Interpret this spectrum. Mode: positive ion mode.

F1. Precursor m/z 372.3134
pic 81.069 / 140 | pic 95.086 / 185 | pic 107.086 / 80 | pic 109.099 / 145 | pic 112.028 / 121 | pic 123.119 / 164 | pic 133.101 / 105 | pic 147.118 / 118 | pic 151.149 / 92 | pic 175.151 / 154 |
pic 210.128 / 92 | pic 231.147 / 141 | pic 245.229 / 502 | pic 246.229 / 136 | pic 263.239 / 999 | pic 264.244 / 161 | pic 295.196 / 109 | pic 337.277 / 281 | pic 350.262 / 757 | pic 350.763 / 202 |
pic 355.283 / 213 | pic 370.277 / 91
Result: Tentative composition C21H42NO4+. A better scan would help confirm this. (p = 0.84). Eluted at 9.6 min.
Annotated peaks: 95.086 C7H11+; 107.086 C8H11+; 123.119 C9H15+; 133.101 C10H13+; 147.118 C11H15+; 151.149 C11H19+; 175.151 C13H19+ (C8H23NO4 lost); 245.229 C18H29+ (C3H13NO4 lost); 263.239 C18H31O+ (C3H11NO3 lost); 337.277 C21H37O3+ (H2O + NH3 lost)

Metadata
Organism: Mus musculus
Instrument: maXis
Preparation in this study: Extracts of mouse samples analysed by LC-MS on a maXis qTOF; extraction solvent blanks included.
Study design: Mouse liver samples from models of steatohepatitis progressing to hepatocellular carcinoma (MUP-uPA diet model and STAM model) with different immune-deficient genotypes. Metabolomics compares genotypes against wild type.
Sample metadata: model: MUP-uPA; genotype: Cd8a knockout
Dataset: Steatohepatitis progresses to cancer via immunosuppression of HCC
